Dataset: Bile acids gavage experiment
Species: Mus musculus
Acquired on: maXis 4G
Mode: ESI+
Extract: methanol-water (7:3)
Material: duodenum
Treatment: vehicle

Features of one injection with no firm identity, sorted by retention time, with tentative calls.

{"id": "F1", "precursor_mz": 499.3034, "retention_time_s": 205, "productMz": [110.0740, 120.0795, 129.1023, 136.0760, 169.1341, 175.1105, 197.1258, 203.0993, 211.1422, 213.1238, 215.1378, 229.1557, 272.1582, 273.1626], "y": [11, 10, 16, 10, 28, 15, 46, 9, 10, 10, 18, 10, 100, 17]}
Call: By mass alone: 169.1341 C9H17N2O+, 136.0760 C8H10NO+, 129.1023 C6H13N2O+.

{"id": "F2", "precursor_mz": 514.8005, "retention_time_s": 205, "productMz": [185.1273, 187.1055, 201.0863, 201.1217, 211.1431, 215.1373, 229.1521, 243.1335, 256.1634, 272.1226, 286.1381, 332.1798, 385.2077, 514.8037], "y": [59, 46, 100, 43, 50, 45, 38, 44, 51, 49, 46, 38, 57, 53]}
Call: Unknown.

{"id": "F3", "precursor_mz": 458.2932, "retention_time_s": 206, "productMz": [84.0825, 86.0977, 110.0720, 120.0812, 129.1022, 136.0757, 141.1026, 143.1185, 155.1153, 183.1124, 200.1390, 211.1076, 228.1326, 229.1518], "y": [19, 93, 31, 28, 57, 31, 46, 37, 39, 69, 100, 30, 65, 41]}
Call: By mass alone: 143.1185 C7H15N2O+, 141.1026 C7H13N2O+, 120.0812 C8H10N+.

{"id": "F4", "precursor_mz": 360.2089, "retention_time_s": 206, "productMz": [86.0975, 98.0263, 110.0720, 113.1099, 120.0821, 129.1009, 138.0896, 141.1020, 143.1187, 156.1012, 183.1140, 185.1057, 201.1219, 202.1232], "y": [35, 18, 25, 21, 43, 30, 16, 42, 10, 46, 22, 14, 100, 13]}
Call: Tentative composition C16H30N3O6+. A better scan would help confirm this.

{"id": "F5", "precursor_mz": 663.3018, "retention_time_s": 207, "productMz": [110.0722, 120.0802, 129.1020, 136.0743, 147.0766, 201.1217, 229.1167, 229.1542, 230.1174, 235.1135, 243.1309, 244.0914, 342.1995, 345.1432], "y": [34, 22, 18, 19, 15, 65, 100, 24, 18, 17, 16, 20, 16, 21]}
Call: By mass alone: 147.0766 C5H11N2O3+.

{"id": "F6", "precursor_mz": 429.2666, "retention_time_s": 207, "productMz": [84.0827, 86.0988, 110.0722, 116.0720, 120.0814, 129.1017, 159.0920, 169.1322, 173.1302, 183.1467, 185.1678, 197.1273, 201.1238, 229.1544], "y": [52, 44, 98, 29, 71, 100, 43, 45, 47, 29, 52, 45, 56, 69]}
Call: By mass alone: 159.0920 C10H11N2+, 120.0814 C8H10N+.

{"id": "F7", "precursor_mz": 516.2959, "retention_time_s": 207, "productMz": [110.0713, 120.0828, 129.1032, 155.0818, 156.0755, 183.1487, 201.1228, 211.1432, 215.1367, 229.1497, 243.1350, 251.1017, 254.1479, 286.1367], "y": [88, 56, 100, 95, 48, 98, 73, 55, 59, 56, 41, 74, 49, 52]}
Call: By mass alone: 155.0818 C7H11N2O2+, 129.1032 C6H13N2O+, 110.0713 C5H8N3+.

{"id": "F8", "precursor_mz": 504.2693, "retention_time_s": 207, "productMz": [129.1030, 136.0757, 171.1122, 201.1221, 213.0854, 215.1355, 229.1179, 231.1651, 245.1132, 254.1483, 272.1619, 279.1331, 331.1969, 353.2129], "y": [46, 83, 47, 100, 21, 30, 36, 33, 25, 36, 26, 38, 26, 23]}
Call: By mass alone: 129.1030 C6H13N2O+.

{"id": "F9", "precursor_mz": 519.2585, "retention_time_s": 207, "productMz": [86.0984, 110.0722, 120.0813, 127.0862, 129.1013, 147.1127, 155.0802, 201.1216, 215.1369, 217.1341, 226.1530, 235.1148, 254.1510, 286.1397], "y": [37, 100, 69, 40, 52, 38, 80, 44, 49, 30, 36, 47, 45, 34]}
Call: By mass alone: 147.1127 C6H15N2O2+, 120.0813 C8H10N+.

{"id": "F10", "precursor_mz": 456.2784, "retention_time_s": 208, "productMz": [86.0972, 110.0719, 120.0814, 129.1030, 141.1024, 155.0802, 155.1180, 183.1125, 200.1387, 201.1420, 212.1012, 213.0850, 228.1334, 229.1525], "y": [21, 21, 19, 38, 21, 15, 32, 30, 100, 12, 31, 15, 28, 46], "assignment": ["C5H12N+", "C5H8N3+", "C8H10N+", "C6H13N2O+", "C7H13N2O+", "C5H9N5O+•", "C8H15N2O+", "C9H15N2O2+", "", "", "", "", "", ""]}
Call: Ion C21H38N5O6+, likely [M+H]+ of C21H37N5O6; structure open. Confidence 0.86.

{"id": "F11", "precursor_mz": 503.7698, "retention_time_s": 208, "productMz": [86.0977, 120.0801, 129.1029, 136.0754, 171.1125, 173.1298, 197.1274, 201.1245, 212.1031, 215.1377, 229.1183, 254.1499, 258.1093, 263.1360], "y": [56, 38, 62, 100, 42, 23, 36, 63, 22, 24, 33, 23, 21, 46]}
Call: By mass alone: 129.1029 C6H13N2O+.

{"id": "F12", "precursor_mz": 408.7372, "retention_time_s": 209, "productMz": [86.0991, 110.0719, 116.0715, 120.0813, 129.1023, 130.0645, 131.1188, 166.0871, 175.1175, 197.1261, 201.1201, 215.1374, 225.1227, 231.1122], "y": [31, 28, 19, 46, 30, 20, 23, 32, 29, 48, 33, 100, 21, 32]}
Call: By mass alone: 166.0871 C9H12NO2+, 131.1188 C6H15N2O+, 129.1023 C6H13N2O+, 120.0813 C8H10N+, 116.0715 C5H10NO2+.

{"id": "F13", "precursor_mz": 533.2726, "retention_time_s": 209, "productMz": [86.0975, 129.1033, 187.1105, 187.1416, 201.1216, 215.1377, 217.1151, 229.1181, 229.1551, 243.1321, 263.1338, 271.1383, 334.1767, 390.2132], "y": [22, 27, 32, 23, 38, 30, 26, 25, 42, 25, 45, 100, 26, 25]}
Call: No confident match or formula.

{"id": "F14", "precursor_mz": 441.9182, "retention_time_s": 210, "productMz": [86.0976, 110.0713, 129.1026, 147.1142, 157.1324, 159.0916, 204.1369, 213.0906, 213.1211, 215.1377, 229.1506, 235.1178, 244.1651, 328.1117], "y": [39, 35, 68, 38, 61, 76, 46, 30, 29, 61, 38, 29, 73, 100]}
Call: By mass alone: 159.0916 C10H11N2+, 129.1026 C6H13N2O+, 110.0713 C5H8N3+.

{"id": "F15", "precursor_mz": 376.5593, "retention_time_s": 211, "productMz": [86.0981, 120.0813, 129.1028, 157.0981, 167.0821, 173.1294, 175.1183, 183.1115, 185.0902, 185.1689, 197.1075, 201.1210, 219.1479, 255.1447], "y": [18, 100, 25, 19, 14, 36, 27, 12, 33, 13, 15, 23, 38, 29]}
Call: By mass alone: 167.0821 C8H11N2O2+, 129.1028 C6H13N2O+, 120.0813 C8H10N+.
